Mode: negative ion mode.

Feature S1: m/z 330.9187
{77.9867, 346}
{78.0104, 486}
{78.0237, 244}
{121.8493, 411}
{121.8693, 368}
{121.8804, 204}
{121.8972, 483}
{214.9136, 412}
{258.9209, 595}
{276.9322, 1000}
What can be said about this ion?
Reads as inorganic or metal-containing ion. (p = 0.65). Retention time: 10.6 min.

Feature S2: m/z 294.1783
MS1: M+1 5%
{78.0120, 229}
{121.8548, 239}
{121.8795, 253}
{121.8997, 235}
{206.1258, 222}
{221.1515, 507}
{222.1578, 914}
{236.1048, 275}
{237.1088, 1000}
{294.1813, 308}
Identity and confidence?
Composition C17H25O4-; not identified further. What was isolated is the M+1 isotope of that ion. Retention time: 2.7 min.

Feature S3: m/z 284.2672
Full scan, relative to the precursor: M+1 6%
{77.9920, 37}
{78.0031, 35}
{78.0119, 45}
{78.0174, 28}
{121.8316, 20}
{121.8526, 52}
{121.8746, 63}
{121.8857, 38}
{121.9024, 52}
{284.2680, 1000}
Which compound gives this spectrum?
Tentative composition C18H35O2-. What was isolated is the M+1 isotope of that ion. Retention time: 2.3 min.

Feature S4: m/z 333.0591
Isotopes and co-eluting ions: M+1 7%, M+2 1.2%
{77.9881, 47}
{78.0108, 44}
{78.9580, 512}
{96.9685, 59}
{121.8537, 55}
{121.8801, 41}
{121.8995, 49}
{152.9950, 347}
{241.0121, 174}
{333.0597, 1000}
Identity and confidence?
Composition C9H18O11P-; not identified further. This scan alone may not settle the call. Retention time: 13.0 min.

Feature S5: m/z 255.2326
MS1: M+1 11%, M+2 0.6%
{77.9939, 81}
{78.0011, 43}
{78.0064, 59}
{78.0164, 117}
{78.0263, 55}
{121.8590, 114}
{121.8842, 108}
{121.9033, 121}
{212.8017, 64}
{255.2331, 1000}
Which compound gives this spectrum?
C16H31O2-; most likely C16H32O2 as [M-H]-. No structure assigned. Retention time: 6.4 min.

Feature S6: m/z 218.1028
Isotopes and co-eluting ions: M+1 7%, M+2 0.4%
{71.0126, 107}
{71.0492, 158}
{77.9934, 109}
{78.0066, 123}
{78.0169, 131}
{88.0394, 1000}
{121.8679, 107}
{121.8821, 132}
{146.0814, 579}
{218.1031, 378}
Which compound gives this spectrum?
C9H17NO5, seen as [M-H]-; assigned to pantothenic acid, CC(C)(CO)C(O)C(=O)NCCC(=O)O. Retention time: 6.0 min.

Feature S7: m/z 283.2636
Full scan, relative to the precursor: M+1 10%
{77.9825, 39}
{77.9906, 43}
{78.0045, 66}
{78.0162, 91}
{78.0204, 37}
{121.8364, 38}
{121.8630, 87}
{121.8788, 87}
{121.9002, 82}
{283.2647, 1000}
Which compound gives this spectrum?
Tentative composition C18H35O2-. Retention time: 3.9 min.

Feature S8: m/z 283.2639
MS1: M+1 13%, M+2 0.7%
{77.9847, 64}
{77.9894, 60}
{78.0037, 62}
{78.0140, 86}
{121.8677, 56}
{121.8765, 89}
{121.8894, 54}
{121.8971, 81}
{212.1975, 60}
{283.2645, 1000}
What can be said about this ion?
Tentative composition C18H35O2-. This scan alone may not settle the call. Retention time: 1.3 min.

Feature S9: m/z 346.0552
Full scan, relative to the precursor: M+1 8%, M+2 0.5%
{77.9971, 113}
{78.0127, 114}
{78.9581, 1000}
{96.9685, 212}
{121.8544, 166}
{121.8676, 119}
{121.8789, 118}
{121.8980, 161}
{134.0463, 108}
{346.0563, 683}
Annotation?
Composition C10H13N5O7P-; not identified further. Retention time: 11.0 min.

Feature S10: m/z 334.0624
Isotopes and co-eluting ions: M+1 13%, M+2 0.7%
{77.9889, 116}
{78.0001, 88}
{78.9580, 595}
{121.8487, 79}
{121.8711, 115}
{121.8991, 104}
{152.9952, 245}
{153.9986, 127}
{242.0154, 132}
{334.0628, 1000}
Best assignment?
Likely magnesium adduct ion: MgC17H14N2O2S-. (p = 0.55). Retention time: 13.1 min.

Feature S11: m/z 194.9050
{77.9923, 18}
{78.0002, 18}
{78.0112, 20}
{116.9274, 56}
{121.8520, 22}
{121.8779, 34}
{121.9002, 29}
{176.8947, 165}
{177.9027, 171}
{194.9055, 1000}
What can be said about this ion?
Reads as inorganic or metal-containing ion. (p = 0.80). Retention time: 0.2 min.

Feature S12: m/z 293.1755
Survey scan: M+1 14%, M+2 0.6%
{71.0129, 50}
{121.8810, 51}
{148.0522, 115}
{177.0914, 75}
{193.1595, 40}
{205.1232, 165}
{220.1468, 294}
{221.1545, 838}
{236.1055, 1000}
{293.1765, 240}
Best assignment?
Composition C17H25O4-; not identified further. This scan alone may not settle the call. Retention time: 2.7 min.

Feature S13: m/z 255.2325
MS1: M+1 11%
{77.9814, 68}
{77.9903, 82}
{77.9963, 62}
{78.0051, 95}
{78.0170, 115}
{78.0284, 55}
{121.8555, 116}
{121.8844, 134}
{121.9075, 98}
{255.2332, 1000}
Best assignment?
C16H31O2-; most likely C16H32O2 as [M-H]-. No structure assigned. Retention time: 7.7 min.

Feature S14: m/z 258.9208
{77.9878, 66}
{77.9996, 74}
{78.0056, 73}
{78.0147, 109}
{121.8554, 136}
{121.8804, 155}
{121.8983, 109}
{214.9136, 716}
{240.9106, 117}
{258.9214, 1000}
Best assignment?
Reads as inorganic or metal-containing ion. (p = 0.80). Retention time: 10.6 min.

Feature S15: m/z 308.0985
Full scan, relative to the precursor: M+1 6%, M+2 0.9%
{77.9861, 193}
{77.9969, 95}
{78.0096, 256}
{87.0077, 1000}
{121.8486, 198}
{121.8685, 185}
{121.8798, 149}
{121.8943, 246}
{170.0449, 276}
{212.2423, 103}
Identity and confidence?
Composition C11H18NO9-; not identified further. This scan alone may not settle the call. Retention time: 10.5 min.

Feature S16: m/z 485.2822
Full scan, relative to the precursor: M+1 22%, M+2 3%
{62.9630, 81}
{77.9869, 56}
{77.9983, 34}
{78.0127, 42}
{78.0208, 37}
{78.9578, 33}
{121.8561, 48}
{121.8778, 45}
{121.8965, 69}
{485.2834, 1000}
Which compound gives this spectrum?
Tentative composition C29H42O4P-. Retention time: 2.3 min.

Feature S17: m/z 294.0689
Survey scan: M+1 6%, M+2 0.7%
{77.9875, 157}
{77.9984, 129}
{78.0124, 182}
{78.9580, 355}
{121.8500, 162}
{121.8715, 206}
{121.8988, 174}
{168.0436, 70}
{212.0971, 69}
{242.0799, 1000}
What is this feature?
Tentative composition C8H20ClNO6P-. What was isolated is the M+2 isotope of that ion. Retention time: 10.8 min.

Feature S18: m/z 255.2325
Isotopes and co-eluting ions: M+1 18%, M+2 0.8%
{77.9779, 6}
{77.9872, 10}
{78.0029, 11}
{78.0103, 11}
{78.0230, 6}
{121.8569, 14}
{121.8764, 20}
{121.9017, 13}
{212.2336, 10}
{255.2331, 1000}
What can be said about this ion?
Tentative composition C16H31O2-. Retention time: 2.6 min.

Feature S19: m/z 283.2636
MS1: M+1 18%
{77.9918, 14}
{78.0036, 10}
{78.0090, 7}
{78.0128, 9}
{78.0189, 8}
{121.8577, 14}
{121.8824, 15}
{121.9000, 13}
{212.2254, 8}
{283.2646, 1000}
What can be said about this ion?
Tentative composition C18H35O2-. Retention time: 2.6 min.

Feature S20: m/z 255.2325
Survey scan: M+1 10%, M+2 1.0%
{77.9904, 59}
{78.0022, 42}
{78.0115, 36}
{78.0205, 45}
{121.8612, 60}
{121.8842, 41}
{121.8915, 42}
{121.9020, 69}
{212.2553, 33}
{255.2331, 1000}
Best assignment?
Tentative composition C16H31O2-. This scan alone may not settle the call. Retention time: 3.9 min.

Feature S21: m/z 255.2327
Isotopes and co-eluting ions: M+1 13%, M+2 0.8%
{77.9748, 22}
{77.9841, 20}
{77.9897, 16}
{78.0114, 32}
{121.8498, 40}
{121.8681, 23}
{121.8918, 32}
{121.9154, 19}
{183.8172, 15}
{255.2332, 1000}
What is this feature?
Tentative composition C16H31O2-. Retention time: 0.1 min.

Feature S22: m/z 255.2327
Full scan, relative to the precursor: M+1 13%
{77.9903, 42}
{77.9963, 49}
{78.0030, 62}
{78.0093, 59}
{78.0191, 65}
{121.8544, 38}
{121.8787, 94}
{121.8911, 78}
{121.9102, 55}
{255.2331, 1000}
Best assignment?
Tentative composition C16H31O2-. Retention time: 5.1 min.

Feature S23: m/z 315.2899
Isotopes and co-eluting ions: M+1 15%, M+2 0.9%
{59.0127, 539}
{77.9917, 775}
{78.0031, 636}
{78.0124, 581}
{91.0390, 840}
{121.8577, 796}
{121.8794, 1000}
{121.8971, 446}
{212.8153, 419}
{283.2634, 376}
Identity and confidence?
Composition C19H39O3-; not identified further. This scan alone may not settle the call. Much of the strong signal is not assigned to this ion. Retention time: 2.4 min.

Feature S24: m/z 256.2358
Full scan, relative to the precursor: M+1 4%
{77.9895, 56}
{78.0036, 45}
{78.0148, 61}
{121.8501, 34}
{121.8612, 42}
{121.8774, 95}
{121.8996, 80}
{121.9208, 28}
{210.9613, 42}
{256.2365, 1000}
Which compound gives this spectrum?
Tentative composition C16H31O2-. What was isolated is the M+1 isotope of that ion. Retention time: 2.4 min.

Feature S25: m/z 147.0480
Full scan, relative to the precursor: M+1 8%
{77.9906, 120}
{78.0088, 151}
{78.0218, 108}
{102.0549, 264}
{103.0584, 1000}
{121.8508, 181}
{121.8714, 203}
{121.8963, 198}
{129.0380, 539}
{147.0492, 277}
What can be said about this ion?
Losses from the precursor: H2O to 129.0380, CO2 to 103.0584. Retention time: 11.8 min.

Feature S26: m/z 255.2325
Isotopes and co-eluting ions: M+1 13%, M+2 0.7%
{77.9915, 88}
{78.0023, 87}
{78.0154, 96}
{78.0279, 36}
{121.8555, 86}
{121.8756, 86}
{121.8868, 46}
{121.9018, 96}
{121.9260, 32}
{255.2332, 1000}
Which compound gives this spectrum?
C16H31O2-; most likely C16H32O2 as [M-H]-. No structure assigned. Retention time: 1.3 min.

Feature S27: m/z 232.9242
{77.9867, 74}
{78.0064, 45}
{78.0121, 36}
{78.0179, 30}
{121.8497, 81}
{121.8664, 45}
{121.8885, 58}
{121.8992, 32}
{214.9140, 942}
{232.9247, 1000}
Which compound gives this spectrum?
Reads as inorganic or metal-containing ion. (p = 0.80). Retention time: 10.5 min.

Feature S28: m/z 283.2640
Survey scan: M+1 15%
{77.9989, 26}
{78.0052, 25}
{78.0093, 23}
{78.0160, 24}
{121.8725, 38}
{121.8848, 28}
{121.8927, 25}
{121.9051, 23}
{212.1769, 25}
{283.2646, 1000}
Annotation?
Tentative composition C18H35O2-. Retention time: 0.1 min.

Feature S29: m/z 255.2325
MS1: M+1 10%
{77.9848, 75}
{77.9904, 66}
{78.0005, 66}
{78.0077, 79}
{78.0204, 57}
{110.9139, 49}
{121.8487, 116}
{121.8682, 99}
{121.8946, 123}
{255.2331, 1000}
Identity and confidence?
Tentative composition C16H31O2-. This scan alone may not settle the call. Retention time: 11.0 min.

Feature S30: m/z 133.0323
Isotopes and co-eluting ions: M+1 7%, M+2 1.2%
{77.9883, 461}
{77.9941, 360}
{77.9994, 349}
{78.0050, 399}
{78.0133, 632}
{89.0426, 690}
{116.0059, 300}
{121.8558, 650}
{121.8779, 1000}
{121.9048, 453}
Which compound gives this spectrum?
Losses from the precursor: NH3 to 116.0059, CO2 to 89.0426. Retention time: 12.1 min.

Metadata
Organism: Mus musculus
Mass spectrometer: Thermo Q Exactive HF hybrid Orbitrap
Preparation in this study: Cell pellets extracted with 80% methanol plus amino acid standards, bead homogenized, dried, reconstituted in water; ZIC-pHILIC column, Q Exactive HF, polarity switching data-dependent acquisition.
Sample: material: cultured cells; treatment: DRP-104 (sirpiglenastat, DON pro-drug); chromatography: HILIC; SeQuant ZIC- pHILIC (150 x 2.1mm, 5um)
Data set: Targeting Pancreatic Cancer Metabolic Dependencies through Glutamine Antagonism.
Accession: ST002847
